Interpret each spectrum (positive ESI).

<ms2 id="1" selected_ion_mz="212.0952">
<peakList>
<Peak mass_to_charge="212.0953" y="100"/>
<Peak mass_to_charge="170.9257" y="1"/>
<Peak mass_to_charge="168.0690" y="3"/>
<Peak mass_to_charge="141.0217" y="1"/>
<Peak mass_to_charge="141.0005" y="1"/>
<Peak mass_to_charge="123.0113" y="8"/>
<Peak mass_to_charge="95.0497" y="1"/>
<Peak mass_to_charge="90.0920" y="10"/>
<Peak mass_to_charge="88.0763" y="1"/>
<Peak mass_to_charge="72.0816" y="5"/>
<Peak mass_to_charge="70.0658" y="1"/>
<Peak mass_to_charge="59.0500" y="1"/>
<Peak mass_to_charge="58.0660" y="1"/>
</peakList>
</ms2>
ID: The ion is C7H18NO4S+. Likely class: Organic sulfonic acids and derivatives. Retention time: 15.3 min. Collision energy 35.
Ranked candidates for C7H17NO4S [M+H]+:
- C[N+](C)(CCO)CCCS(=O)(=O)[O-] 0.30
- none of these 0.70
Peak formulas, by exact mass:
- 58.0660 C3H8N+
- 59.0500 C3H7O+
- 70.0658 C4H8N+
- 72.0816 C4H10N+
- 88.0763 C4H10NO+
- 90.0920 C4H12NO+
- 95.0497 C6H7O+
- 123.0113 C3H7O3S+
- 141.0217 C3H9O4S+
- 168.0690 C5H14NO3S+
- 212.0953 precursor

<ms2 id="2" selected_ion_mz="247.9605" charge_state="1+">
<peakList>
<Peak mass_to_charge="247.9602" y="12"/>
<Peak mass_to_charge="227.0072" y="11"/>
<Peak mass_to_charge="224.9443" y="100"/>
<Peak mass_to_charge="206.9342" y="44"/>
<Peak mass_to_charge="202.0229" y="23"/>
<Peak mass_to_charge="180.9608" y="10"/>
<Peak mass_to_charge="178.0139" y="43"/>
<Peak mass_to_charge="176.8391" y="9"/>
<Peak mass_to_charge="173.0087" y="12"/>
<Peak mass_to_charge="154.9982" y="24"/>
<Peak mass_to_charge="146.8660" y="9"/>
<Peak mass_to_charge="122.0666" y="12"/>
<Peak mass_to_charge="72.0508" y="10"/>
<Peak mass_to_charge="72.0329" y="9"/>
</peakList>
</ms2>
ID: Likely inorganic or metal-containing ion. A better scan would help confirm this. Retention time: 15.3 min. Collision energy 35.

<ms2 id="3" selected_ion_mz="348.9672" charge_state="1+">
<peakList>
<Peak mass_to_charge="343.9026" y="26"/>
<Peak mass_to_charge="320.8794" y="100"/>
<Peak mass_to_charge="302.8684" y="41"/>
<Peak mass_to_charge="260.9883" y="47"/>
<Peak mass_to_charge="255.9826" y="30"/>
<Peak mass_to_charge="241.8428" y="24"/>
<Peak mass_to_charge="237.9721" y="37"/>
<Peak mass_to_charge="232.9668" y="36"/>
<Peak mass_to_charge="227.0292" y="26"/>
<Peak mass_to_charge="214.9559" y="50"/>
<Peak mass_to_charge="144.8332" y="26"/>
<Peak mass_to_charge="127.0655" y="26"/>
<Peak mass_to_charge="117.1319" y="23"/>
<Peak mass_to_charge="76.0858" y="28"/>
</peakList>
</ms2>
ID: Likely inorganic or metal-containing ion. Retention time: 15.2 min. Collision energy 35.

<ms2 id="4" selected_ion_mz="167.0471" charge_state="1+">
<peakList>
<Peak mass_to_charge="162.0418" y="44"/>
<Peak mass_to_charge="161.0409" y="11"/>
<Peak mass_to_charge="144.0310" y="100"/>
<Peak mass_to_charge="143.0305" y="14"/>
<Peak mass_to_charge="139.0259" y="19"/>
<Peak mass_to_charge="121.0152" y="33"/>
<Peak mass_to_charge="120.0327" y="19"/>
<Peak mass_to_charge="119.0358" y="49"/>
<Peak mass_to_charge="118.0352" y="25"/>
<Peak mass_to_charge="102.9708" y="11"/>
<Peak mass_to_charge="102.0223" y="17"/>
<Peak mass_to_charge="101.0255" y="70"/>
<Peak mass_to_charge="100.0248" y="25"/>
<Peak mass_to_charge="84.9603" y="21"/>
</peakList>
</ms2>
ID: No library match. No confident formula. The spectrum may be mixed. Retention time: 15.7 min. Collision energy 35.

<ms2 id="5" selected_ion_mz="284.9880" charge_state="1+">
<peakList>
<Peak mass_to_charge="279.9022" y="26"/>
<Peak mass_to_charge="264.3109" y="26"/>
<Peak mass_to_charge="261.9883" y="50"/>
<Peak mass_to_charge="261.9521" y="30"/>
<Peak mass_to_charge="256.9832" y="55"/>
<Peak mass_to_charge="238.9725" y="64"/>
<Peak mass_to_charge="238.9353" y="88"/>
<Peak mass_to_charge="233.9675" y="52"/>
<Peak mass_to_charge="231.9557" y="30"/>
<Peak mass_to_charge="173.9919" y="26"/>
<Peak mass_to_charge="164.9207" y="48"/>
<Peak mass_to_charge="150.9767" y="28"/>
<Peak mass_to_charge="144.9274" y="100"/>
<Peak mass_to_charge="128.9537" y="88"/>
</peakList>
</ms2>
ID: Likely inorganic or metal-containing ion. Retention time: 15.8 min. Collision energy 35.

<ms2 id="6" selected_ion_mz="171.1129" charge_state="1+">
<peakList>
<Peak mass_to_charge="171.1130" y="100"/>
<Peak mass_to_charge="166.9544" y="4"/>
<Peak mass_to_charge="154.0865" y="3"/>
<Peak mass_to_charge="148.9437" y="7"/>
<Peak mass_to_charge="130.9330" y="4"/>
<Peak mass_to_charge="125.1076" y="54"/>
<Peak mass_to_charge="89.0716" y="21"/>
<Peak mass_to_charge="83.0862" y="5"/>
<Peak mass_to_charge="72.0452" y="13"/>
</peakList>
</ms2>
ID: C8H15N2O2+; most likely C8H14N2O2 as [M+H]+. No structure assigned. Likely class: Carboxylic acids and derivatives. Retention time: 15.5 min. Collision energy 35.
Peak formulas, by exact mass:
- 72.0452 C3H6NO+
- 83.0862 C6H11+
- 89.0716 C3H9N2O+
- 125.1076 C7H13N2+
- 154.0865 C8H12NO2+
- 171.1130 precursor

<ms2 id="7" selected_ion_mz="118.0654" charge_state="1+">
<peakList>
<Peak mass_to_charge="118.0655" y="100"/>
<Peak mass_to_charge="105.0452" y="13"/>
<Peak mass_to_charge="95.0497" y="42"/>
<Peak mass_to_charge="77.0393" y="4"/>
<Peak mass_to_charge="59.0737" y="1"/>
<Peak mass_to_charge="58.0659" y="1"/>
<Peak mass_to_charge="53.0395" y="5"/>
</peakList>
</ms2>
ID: Ion formula probably C8H8N+. Retention time: 15.8 min. Collision energy 35.

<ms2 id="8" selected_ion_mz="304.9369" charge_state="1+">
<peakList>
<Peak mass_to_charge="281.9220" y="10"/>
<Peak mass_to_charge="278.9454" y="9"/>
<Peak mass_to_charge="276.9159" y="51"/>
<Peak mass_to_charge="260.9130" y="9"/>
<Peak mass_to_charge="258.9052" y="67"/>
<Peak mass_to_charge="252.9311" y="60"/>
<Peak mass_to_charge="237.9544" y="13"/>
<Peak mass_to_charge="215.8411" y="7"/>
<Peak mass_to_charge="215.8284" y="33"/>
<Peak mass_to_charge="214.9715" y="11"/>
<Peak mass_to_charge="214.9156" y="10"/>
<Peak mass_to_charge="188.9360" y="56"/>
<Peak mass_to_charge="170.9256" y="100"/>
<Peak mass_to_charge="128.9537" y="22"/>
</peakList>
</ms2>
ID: Likely inorganic or metal-containing ion. Retention time: 15.9 min. Collision energy 35.

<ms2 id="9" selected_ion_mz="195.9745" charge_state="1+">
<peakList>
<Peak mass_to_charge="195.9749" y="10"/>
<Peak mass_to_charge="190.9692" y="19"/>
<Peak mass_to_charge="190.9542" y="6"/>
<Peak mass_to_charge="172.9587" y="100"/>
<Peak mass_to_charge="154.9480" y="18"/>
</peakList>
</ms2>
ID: Likely inorganic or metal-containing ion. Retention time: 15.6 min. Collision energy 35.

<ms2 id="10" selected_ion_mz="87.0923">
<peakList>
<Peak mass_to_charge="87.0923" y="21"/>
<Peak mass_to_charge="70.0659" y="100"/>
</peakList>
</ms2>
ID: C4H11N2+; most likely C4H10N2 as [M+H]+. No structure assigned. Retention time: 15.3 min. Collision energy 35.
Ranked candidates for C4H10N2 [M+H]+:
- 2-methylprop-1-ene-1,1-diamine, CC(C)=C(N)N 0.11
- 1-imino-2-methylpropan-2-amine, CC(C)(N)C=N 0.04
- but-3-ene-1,1-diamine, C=CCC(N)N 0.04
- 2-(methylideneamino)propan-2-amine, C=NC(C)(C)N 0.04
- pyrrolidin-3-amine, NC1CCNC1 0.03
- none of these 0.74
Peak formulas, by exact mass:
- 70.0659 C4H8N+
- 87.0923 precursor

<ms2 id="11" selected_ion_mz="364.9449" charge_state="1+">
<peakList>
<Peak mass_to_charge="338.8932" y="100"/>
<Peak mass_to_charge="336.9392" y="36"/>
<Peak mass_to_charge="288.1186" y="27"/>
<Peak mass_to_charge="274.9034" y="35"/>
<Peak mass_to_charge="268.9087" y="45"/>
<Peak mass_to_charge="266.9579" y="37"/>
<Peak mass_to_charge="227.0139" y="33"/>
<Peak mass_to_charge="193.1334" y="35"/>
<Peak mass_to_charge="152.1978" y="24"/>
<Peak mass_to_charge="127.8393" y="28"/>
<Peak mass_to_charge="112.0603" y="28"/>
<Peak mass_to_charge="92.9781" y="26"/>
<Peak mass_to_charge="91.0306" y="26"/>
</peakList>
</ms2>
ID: Likely inorganic or metal-containing ion. A better scan would help confirm this. Retention time: 15.5 min. Collision energy 35.

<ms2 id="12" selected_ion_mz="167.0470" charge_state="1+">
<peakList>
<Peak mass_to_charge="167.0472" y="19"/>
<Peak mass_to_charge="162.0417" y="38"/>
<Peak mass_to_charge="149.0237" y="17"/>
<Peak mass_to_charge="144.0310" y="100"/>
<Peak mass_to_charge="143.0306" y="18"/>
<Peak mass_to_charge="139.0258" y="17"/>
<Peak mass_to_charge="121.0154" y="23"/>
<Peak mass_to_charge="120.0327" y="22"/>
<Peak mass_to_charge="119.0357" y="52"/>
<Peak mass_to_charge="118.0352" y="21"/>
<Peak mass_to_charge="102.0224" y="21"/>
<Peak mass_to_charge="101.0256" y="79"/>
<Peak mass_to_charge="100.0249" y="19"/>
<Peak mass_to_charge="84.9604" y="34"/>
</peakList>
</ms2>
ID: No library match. No confident formula. The spectrum may be mixed. Retention time: 15.2 min. Collision energy 35.

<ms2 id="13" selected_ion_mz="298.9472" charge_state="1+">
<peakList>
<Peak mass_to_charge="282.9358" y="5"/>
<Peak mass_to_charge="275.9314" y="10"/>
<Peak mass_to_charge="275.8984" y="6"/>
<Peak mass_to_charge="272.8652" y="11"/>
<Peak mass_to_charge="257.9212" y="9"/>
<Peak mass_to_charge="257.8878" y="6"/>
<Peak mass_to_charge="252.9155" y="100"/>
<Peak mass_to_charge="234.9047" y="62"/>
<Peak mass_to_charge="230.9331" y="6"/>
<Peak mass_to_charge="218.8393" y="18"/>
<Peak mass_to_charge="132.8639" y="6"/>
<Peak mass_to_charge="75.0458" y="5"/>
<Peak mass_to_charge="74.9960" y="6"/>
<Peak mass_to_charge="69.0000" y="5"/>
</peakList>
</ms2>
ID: Likely inorganic or metal-containing ion. Retention time: 15.3 min. Collision energy 35.

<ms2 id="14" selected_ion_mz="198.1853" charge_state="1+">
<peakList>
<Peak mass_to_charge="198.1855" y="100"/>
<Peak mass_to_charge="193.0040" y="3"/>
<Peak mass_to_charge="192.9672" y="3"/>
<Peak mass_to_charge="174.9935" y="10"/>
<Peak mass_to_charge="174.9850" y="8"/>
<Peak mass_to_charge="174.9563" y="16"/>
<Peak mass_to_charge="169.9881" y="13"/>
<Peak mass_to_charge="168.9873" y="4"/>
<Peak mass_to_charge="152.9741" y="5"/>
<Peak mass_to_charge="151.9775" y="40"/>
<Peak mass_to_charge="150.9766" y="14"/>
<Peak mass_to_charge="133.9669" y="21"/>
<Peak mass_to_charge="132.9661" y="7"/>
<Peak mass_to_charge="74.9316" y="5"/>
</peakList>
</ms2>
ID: Likely inorganic or metal-containing ion. The spectrum may be mixed. Retention time: 15.3 min. Collision energy 35.

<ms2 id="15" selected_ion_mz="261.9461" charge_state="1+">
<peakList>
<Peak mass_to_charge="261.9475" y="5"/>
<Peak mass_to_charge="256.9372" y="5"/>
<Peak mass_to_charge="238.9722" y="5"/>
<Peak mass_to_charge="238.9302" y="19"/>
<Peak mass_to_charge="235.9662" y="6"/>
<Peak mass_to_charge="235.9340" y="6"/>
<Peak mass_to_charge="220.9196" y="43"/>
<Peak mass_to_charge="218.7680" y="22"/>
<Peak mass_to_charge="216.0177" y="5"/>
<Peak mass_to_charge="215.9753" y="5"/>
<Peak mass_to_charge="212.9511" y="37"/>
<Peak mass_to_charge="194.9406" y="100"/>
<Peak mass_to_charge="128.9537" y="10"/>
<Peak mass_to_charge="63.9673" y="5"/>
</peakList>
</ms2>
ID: Likely inorganic or metal-containing ion. Retention time: 15.7 min. Collision energy 35.

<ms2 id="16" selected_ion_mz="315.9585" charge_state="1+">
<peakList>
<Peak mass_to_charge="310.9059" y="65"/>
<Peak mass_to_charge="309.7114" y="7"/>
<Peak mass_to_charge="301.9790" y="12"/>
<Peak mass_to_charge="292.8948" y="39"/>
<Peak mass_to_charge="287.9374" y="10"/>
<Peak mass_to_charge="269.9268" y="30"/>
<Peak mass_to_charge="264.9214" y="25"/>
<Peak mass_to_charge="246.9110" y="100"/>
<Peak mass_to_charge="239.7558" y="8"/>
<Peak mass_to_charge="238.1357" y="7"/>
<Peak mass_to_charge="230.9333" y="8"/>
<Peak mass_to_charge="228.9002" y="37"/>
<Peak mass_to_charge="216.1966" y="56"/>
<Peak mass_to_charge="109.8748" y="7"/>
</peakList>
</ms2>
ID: Likely inorganic or metal-containing ion. Retention time: 15.2 min. Collision energy 35.

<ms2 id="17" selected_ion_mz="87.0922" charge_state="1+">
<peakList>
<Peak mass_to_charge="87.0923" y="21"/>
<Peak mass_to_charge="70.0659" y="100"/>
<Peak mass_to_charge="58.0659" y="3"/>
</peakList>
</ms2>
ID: C4H11N2+; most likely C4H10N2 as [M+H]+. No structure assigned. Retention time: 15.9 min. Collision energy 35.
Ranked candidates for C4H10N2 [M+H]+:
- 2-methylprop-1-ene-1,1-diamine, CC(C)=C(N)N 0.11
- 1-imino-2-methylpropan-2-amine, CC(C)(N)C=N 0.04
- but-3-ene-1,1-diamine, C=CCC(N)N 0.04
- 2-(methylideneamino)propan-2-amine, C=NC(C)(C)N 0.04
- pyrrolidin-3-amine, NC1CCNC1 0.03
- none of these 0.74
Peak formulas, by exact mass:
- 70.0659 C4H8N+
- 87.0923 precursor

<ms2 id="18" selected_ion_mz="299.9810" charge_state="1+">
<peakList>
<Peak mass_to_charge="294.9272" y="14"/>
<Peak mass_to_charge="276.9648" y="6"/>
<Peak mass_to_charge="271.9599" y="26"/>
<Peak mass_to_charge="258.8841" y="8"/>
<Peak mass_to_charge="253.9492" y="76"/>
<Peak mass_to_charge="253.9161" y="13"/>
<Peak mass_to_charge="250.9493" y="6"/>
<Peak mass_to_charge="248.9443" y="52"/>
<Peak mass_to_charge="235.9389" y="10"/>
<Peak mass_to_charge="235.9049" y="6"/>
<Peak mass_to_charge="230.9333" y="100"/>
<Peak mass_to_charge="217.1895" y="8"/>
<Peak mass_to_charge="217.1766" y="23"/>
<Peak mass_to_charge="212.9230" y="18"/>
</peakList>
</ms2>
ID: Likely inorganic or metal-containing ion. Retention time: 15.5 min. Collision energy 35.

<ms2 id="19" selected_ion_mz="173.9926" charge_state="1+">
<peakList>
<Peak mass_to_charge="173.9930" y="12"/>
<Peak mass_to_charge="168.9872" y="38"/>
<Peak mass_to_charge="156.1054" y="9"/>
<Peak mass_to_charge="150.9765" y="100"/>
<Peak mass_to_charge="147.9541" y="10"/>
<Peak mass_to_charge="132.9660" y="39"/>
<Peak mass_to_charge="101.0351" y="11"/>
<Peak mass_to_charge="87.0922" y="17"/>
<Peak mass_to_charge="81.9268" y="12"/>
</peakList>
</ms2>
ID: Likely inorganic or metal-containing ion. Retention time: 15.3 min. Collision energy 35.

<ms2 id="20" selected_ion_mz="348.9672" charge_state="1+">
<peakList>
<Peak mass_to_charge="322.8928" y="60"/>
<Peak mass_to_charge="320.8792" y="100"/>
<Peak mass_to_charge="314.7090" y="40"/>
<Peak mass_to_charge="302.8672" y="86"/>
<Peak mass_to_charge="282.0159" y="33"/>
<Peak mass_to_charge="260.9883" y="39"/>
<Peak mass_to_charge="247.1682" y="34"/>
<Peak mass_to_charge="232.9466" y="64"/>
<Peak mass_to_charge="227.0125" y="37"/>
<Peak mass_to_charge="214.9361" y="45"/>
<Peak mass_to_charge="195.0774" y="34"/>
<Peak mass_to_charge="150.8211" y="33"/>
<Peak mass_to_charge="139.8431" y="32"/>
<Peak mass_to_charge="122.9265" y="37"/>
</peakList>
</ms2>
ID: Likely inorganic or metal-containing ion. Retention time: 15.6 min. Collision energy 35.

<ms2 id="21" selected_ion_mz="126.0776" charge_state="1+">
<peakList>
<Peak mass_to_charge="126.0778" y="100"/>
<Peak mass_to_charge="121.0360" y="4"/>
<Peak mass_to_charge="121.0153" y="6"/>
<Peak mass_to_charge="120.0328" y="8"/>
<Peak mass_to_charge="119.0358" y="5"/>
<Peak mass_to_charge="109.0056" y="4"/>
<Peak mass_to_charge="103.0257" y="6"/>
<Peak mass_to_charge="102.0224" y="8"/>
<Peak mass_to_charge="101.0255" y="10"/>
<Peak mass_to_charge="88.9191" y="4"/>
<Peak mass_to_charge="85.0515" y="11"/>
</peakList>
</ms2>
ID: The ion is C4H8N5+. The spectrum may be mixed. Retention time: 15.4 min. Collision energy 35.

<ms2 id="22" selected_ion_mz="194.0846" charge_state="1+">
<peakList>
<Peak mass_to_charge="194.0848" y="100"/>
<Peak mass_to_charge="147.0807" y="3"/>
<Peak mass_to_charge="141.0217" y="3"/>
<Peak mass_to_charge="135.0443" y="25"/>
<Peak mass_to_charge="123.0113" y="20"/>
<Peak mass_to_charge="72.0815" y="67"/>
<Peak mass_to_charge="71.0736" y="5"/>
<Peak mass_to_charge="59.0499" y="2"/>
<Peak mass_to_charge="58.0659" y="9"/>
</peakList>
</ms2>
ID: Ion formula probably C7H16NO3S+. Retention time: 15.2 min. Collision energy 35.
Peak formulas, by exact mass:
- 58.0659 C3H8N+
- 72.0815 C4H10N+
- 123.0113 C3H7O3S+
- 194.0848 precursor

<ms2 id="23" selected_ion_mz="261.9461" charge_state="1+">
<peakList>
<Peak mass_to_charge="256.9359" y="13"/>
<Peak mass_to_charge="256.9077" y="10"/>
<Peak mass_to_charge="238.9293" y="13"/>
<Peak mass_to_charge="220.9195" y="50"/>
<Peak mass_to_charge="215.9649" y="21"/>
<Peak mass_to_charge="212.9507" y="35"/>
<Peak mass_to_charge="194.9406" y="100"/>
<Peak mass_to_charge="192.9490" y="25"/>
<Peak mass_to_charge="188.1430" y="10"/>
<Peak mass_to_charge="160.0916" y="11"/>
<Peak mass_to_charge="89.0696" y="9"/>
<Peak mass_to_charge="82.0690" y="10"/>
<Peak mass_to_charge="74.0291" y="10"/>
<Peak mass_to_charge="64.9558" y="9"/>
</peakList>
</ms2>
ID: Likely inorganic or metal-containing ion. Retention time: 15.3 min. Collision energy 35.

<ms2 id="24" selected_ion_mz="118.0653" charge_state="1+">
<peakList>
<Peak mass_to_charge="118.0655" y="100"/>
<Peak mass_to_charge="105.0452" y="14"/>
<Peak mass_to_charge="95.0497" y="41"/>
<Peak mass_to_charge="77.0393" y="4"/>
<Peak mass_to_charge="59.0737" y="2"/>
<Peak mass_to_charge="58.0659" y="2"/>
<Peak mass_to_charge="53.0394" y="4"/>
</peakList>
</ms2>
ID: Ion formula probably C8H8N+. Retention time: 15.4 min. Collision energy 35.

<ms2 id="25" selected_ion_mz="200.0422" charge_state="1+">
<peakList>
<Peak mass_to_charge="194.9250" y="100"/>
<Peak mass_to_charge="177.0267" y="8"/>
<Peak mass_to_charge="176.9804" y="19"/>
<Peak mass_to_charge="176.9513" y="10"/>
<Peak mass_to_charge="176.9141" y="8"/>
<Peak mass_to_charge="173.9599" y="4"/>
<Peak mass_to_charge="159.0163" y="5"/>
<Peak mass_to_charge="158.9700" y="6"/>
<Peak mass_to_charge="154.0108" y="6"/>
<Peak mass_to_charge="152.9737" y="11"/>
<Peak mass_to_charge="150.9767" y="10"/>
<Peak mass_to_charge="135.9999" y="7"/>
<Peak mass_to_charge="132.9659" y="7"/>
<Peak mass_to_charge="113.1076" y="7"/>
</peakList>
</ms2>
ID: Likely inorganic or metal-containing ion. The spectrum may be mixed. Retention time: 15.7 min. Collision energy 35.

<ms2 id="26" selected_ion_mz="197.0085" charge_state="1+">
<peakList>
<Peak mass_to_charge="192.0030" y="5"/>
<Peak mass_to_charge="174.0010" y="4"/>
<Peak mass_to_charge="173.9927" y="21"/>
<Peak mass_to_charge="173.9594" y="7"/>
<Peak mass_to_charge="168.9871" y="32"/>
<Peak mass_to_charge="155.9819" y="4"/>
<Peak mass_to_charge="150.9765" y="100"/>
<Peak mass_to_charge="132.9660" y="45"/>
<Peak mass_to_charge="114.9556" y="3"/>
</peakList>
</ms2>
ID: Likely inorganic or metal-containing ion. Retention time: 15.8 min. Collision energy 35.

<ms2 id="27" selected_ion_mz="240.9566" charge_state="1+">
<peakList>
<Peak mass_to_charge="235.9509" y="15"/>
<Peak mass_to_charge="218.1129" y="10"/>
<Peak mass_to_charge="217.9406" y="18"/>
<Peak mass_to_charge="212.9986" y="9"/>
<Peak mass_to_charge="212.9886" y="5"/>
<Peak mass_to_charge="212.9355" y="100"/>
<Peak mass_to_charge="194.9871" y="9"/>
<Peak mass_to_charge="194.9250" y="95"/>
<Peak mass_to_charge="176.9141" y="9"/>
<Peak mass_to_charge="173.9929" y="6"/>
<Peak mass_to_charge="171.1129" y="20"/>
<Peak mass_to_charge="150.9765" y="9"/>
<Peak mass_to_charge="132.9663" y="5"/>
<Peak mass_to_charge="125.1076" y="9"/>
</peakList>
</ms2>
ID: Likely inorganic or metal-containing ion. Retention time: 15.4 min. Collision energy 35.

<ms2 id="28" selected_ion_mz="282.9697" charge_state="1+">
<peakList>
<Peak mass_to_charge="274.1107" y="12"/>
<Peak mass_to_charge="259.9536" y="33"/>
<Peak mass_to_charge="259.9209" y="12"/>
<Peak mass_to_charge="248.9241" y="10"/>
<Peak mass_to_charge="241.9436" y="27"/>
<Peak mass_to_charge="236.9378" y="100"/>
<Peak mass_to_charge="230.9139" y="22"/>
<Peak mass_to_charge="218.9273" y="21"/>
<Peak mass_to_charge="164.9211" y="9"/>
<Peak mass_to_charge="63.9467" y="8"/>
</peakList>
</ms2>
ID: Likely inorganic or metal-containing ion. Retention time: 15.5 min. Collision energy 35.

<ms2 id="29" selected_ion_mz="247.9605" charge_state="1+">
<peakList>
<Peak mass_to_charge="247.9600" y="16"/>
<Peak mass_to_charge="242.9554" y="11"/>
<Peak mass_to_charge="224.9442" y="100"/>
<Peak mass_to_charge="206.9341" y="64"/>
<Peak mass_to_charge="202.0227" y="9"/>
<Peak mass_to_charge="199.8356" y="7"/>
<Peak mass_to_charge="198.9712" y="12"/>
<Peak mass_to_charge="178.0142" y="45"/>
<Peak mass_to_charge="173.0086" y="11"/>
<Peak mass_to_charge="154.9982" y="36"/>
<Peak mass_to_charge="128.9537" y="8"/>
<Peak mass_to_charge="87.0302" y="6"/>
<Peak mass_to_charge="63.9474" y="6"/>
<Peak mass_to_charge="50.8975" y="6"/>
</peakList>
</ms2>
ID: Likely inorganic or metal-containing ion. A better scan would help confirm this. Retention time: 15.8 min. Collision energy 35.

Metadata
MS platform: Q Exactive
Material: marine particulate matter on filter
Treatment: 13C7,15N-labelled homarine
Time: 6 hours
Setting: Puget Sound seawater, 8 m depth, summer
Dose: 90 nM
Latitude and longitude as deposited: 48.15 N, 123.01 W
Method: HILIC positive mode DDA
Title: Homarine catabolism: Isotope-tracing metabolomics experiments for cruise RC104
